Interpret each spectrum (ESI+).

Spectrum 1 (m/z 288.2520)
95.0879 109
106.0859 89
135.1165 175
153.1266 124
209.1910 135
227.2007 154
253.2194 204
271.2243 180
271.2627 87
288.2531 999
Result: Ion formula probably C16H34NO3+. This scan alone may not settle the call. RT 53 s.

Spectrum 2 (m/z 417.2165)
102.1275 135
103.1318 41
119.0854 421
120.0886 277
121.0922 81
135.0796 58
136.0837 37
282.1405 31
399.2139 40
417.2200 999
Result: Fragments with one fitting formula: 119.0854 C9H11+, 102.1275 C6H16N+. Formula candidates: C26H29N2O3+ (score 0.08, explains 65%). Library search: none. RT 40 s.

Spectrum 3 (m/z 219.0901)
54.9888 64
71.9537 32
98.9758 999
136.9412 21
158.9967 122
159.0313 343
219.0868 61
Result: Reads as metal adduct ion. RT 53 s.

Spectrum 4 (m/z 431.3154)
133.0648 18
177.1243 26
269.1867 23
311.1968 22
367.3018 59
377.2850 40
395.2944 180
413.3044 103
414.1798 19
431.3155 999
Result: [M+H]+ of C27H42O4, probably CC(CCCC(C)C1CCC2C3C(O)CC4=CC(=O)CCC4(C)C3CCC12C)C(=O)O. RT 41 s.
Candidates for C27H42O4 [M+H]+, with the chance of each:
  CC(CCCC(C)C1CCC2C3C(O)CC4=CC(=O)CCC4(C)C3CCC12C)C(=O)O (81%)
  CC(CCCC(C)C1C(O)CC2C3CC=C4CC(=O)CCC4(C)C3CCC21C)C(=O)O (3%)
  other (16%)
Annotated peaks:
  431.3155: C27H43O4+ (precursor)
  413.3044: C27H41O3+ loss of H2O
  395.2944: C27H39O2+ loss of 2 H2O
  377.2850: C27H37O+ loss of 3 H2O
  367.3018: C26H39O+ loss of CH2O2 + H2O
  133.0648: C9H9O+

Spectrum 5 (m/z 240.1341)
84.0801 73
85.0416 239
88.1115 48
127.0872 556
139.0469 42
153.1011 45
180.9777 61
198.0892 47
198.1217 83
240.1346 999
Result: Fragments with one fitting formula: 127.0872 C6H11N2O+, 88.1115 C5H14N+, 84.0801 C5H10N+. No confident formula. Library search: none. RT 48 s.

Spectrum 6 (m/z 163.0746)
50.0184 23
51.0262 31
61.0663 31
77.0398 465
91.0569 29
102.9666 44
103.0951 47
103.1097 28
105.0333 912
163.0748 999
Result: Formula candidates: C10H11O2+ (score 0.75, explains 47%). Under C10H11O2+: main product ions: 105.0333 C7H5O+, 77.0398 C6H5+. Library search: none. RT 53 s.

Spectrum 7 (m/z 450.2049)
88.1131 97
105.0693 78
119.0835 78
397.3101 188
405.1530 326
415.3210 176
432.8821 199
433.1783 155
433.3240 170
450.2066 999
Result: Neutral losses: NH3 to 433.1783. Fragments with one fitting formula: 88.1131 C5H14N+. No confident formula. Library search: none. RT 46 s.

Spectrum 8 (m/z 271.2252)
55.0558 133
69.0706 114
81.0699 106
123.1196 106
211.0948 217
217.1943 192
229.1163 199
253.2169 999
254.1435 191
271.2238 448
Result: C16H31O3+; most likely C16H30O3 as [M+H]+. No structure assigned. This scan alone may not settle the call. RT 40 s.
Candidates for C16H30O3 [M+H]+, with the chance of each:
  8-Oxohexadecanoic acid, CCCCCCCCC(=O)CCCCCCC(=O)O (8%)
  4-keto palmitic acid, CCCCCCCCCCCCC(=O)CCC(=O)O (5%)
  9-Oxohexadecanoic acid, CCCCCCCC(=O)CCCCCCCC(=O)O (3%)
  other (84%)
Annotated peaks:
  253.2169: C16H29O2+ loss of H2O
  217.1943: C16H25+ loss of 3 H2O
  81.0699: C6H9+
  69.0706: C5H9+

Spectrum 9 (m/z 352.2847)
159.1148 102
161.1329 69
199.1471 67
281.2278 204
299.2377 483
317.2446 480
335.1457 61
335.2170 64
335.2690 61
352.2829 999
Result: The ion is C21H38NO3+. This scan alone may not settle the call. RT 50 s.

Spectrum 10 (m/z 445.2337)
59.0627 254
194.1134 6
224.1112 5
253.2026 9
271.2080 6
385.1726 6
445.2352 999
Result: The ion is C24H33N2O6+. This ion alone may not settle the call. RT 38 s.

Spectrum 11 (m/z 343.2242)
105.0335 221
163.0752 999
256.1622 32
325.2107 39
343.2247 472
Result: [M+Na]+ of C20H32O3; best candidate, uncertain: Grindelic acid, CC1=CCC2C(C)(C)CCCC2(C)C12CCC(C)(CC(=O)O)O2. This scan alone may not settle the call. RT 49 s.
Candidates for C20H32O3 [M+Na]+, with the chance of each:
  Grindelic acid, CC1=CCC2C(C)(C)CCCC2(C)C12CCC(C)(CC(=O)O)O2 (52%)
  other (48%)
Annotated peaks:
  343.2247: C20H32NaO3+ (precursor)
  163.0752: C10H11O2+
  105.0335: C7H5O+

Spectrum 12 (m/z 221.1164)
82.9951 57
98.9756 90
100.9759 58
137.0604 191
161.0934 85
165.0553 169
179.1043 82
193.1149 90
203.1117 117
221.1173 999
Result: Ion formula probably C13H17O3+. This scan alone may not settle the call. RT 47 s.

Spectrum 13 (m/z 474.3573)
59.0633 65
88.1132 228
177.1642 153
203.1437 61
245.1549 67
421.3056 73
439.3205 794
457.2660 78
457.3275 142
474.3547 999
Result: Ion formula probably C29H48NO4+. This scan alone may not settle the call. RT 51 s.
Annotated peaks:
  474.3547: C29H48NO4+ (precursor)
  439.3205: C29H43O3+ loss of H2O + NH3
  245.1549: C16H21O2+
  203.1437: C14H19O+
  177.1642: C13H21+
  88.1132: C5H14N+

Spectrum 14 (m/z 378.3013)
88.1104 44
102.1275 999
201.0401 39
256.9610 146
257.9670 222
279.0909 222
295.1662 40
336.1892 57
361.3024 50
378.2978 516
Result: Fragments with one fitting formula: 102.1275 C6H16N+. Formula candidates: C23H40NO3+ (score 0.13, explains 26%). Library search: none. RT 54 s.

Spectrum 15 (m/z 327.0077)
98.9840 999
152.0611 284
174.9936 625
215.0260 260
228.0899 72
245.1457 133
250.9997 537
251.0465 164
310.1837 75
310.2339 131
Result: Ion formula probably C9H19Cl3O4P+. This spectrum alone may not be enough to confirm it. RT 54 s.

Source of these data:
Species: Rattus norvegicus
Material: plasma
Method: RP LC-QTOF
Data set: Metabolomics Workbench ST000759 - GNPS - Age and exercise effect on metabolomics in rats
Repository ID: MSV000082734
